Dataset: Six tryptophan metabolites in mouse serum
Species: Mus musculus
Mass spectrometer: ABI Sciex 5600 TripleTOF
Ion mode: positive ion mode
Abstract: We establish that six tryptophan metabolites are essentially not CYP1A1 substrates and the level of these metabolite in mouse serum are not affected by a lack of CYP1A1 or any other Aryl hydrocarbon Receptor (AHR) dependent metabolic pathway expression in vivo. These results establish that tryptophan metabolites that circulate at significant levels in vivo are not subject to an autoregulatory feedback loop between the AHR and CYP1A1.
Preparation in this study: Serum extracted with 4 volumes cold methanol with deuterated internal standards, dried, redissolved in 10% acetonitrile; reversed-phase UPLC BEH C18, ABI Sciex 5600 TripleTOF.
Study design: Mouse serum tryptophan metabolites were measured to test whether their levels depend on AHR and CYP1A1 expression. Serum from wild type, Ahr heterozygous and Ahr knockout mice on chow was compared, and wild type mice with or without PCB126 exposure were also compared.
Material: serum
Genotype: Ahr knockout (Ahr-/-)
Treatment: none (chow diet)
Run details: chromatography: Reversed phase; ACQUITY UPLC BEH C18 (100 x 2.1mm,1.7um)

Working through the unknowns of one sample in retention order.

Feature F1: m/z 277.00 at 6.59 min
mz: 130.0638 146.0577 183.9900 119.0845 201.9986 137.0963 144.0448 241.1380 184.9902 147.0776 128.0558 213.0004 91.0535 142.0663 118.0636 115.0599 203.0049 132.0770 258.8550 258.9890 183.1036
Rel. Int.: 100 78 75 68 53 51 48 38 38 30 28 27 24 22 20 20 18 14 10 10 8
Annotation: Likely inorganic or metal-containing ion. A better scan would help confirm this.

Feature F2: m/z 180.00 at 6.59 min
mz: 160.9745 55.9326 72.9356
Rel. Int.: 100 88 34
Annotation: Likely inorganic or metal-containing ion. A better scan would help confirm this.

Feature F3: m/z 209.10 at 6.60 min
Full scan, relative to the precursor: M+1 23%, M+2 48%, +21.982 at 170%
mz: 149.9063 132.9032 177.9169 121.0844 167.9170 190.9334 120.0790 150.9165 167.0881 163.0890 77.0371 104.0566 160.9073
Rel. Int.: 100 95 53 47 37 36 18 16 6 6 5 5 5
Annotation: Likely inorganic or metal-containing ion. A better scan would help confirm this.

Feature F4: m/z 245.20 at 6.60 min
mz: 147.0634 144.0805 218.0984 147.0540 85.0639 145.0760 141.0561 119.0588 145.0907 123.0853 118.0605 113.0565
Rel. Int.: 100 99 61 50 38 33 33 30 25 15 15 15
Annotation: Likely inorganic or metal-containing ion. A better scan would help confirm this.

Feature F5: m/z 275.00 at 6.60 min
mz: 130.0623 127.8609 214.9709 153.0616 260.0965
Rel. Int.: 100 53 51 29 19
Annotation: Likely inorganic or metal-containing ion. A better scan would help confirm this.

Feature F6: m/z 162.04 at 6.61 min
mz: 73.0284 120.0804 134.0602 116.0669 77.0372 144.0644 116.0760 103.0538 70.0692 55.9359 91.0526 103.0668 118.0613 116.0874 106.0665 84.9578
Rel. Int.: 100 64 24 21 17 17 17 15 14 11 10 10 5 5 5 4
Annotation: By mass alone: 73.0284 C3H5O2+. Formula: undetermined. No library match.

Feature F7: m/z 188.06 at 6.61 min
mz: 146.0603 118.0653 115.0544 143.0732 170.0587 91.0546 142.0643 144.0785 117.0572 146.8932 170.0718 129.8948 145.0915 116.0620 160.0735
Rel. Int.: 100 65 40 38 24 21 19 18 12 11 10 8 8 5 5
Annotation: Likely inorganic or metal-containing ion. A better scan would help confirm this.

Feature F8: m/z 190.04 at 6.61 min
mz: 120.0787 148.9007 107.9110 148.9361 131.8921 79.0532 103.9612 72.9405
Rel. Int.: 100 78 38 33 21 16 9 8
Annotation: Likely inorganic or metal-containing ion. A better scan would help confirm this.
